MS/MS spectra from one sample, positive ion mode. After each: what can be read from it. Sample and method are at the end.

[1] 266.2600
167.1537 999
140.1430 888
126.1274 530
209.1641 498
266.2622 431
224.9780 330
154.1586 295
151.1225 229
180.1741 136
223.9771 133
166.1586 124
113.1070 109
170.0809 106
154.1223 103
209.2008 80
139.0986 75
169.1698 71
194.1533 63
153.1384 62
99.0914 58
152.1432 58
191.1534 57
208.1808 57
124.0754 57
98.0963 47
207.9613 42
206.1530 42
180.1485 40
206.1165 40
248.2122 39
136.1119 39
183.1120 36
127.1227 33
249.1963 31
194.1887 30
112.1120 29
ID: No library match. Formula: undetermined. Low-mass fragments fit 169.1698 C10H21N2+, 167.1537 C10H19N2+, 166.1586 C11H20N+, 154.1586 C10H20N+, 153.1384 C9H17N2+, 152.1432 C10H18N+, 151.1225 C9H15N2+, 140.1430 C9H18N+, 126.1274 C8H16N+, 113.1070 C6H13N2+, 99.0914 C5H11N2+. Observed at 85.5 min.

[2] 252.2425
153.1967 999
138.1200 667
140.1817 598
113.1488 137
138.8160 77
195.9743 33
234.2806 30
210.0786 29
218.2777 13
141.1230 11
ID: Composition C15H30N3+; not identified further. A better scan would help confirm this. Much of the strong signal is not assigned to this ion. Observed at 85.5 min.

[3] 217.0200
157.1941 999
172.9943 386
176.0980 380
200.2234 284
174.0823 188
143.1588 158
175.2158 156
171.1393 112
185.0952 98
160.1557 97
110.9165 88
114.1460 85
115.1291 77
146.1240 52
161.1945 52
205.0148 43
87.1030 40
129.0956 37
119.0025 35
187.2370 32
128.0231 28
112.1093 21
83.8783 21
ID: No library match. Formula: undetermined. Observed at 85.4 min.

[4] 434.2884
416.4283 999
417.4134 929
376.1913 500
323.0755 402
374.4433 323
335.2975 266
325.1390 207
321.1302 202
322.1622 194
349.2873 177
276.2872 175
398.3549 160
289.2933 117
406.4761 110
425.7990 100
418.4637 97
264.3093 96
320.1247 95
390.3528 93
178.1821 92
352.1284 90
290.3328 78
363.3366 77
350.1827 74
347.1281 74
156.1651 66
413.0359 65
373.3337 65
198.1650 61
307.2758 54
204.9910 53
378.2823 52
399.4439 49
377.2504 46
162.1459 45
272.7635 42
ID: Best ion formula, uncertain: C25H40NO5+. Much of the strong signal is not assigned to this ion. Observed at 85.7 min.

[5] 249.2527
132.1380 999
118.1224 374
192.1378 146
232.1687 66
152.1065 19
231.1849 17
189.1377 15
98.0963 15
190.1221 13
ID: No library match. Formula: undetermined. Low-mass fragments fit 132.1380 C7H18NO+, 118.1224 C6H16NO+. Observed at 86.2 min.

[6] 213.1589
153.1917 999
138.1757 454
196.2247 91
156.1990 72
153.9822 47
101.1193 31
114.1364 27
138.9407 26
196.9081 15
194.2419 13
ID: Best ion formula, uncertain: C11H21N2O2+. Much of the strong signal is not assigned to this ion. Observed at 85.5 min.

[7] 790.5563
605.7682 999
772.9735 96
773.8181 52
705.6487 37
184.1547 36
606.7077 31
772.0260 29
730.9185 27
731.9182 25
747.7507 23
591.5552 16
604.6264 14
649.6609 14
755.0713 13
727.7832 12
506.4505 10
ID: Composition C42H81NO10P+; not identified further. A better scan would help confirm this. Much of the strong signal is not assigned to this ion. Observed at 85.9 min.

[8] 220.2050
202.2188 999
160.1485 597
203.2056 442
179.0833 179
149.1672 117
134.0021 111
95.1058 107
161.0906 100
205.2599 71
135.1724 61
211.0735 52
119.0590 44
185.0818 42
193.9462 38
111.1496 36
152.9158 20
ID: Best ion formula, uncertain: C15H26N+. A better scan would help confirm this. Much of the strong signal is not assigned to this ion. Observed at 85.7 min.

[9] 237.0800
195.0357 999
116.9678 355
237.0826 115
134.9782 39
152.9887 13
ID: Reads as calcium adduct ion (CaC8H21O3S+). Observed at 85.9 min.

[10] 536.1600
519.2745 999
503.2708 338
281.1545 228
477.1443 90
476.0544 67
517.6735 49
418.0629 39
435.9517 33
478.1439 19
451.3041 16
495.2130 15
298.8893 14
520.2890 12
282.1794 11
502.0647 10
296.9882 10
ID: Reads as siloxane background ion. A better scan would help confirm this. Observed at 85.6 min.

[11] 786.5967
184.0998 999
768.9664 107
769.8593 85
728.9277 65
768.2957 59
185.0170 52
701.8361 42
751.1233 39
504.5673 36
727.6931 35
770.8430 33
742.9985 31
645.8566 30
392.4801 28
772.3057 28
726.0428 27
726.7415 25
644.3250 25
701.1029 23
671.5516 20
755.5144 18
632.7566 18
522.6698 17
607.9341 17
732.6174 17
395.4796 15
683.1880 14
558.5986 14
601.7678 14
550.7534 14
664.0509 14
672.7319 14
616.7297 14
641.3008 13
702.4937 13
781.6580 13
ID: Best ion formula, uncertain: C44H85NO8P+. A better scan would help confirm this. Observed at 86.0 min.

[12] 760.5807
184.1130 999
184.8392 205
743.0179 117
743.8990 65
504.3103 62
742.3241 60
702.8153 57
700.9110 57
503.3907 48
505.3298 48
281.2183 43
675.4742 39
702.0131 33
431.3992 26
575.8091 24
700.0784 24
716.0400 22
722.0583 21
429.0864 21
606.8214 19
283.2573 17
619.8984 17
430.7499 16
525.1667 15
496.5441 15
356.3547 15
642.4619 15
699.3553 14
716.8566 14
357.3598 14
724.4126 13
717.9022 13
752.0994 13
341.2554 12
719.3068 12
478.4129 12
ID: Best ion formula, uncertain: C42H83NO8P+. Observed at 86.0 min.

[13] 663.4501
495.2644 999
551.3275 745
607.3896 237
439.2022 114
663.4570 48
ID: Likely Tris(2,4-di-tert-butylphenyl)phosphate, CC(C)(C)c1ccc(OP(=O)(Oc2ccc(C(C)(C)C)cc2C(C)(C)C)Oc2ccc(C(C)(C)C)cc2C(C)(C)C)c(C(C)(C)C)c1 (C42H63O4P, [M+H]+). Likely class: Organic phosphoric acids and derivatives. Observed at 85.6 min.
Peak formulas, by exact mass: 663.4570 = precursor; 607.3896 = C38H56O4P+ (C4H8 lost); 551.3275 = C34H48O4P+ (C8H16 lost); 495.2644 = C30H40O4P+ (C12H24 lost); 439.2022 = C26H32O4P+
Ranked candidates for C42H63O4P [M+H]+: Tris(2,4-di-tert-butylphenyl)phosphate, CC(C)(C)c1ccc(OP(=O)(Oc2ccc(C(C)(C)C)cc2C(C)(C)C)Oc2ccc(C(C)(C)C)cc2C(C)(C)C)c(C(C)(C)C)c1, p=0.80; tris(3,5-ditert-butylphenyl) phosphate, CC(C)(C)c1cc(OP(=O)(Oc2cc(C(C)(C)C)cc(C(C)(C)C)c2)Oc2cc(C(C)(C)C)cc(C(C)(C)C)c2)cc(C(C)(C)C)c1, p=0.04; not listed, p=0.16

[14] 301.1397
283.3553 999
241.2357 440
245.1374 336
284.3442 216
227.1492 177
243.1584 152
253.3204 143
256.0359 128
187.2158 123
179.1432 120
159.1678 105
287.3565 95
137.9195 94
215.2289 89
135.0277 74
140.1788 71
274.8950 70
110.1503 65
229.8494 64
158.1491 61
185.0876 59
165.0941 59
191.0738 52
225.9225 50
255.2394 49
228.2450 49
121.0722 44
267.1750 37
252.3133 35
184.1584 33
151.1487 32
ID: Best ion formula, uncertain: C16H22NaO4+. Another ion of the same compound would help confirm this. Observed at 86.2 min.

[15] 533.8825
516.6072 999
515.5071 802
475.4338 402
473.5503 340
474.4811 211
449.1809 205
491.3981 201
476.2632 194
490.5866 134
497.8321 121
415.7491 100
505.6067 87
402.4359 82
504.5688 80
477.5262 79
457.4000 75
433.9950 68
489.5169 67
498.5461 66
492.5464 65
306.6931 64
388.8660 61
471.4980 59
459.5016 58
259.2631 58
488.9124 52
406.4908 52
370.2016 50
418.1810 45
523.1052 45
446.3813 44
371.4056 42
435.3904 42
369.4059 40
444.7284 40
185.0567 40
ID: Reads as inorganic or metal-containing ion. A better scan would help confirm this. Observed at 86.2 min.

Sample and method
Organism or sample type: Homo sapiens
Instrument: LTQ Orbitrap Velos
Study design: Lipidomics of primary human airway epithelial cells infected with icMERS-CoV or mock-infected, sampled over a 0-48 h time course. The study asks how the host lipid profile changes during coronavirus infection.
Treatment: icMERS-CoV infection
Time: 12 h
Material: primary human airway epithelial cells
Method: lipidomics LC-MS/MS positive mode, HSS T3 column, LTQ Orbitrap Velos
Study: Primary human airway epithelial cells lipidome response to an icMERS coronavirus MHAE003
